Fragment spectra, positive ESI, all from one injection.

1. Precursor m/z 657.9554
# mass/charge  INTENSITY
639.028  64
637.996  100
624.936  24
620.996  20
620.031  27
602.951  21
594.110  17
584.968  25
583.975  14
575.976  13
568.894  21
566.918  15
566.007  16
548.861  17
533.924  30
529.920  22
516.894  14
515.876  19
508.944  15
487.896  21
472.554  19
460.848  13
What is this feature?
Reads as inorganic or metal-containing ion. Estimated probability 0.65. Retention time: 224 s.

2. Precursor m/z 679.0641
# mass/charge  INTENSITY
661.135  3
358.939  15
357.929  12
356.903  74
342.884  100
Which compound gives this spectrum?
Reads as inorganic or metal-containing ion. Estimated probability 0.65. Retention time: 281 s.

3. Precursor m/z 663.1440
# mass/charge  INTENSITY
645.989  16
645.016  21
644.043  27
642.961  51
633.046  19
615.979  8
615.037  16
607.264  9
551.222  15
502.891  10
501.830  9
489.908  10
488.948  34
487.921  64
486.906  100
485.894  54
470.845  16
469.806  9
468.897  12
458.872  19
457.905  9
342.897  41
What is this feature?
Reads as inorganic or metal-containing ion. Estimated probability 0.65. Retention time: 323 s.

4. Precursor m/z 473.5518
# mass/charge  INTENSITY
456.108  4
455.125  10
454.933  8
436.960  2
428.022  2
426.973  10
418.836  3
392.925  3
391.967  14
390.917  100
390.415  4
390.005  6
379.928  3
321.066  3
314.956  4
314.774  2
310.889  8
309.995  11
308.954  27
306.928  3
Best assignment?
Reads as inorganic or metal-containing ion. Estimated probability 0.65. Retention time: 649 s.

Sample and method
Organism: Fungi
Acquired on: amaZon X
Preparation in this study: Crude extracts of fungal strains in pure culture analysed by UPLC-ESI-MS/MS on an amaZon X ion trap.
Setting: root endosphere isolate
Material: crude extract of pure fungal culture
Method: UPLC-ESI-MS/MS, amaZon X
Project: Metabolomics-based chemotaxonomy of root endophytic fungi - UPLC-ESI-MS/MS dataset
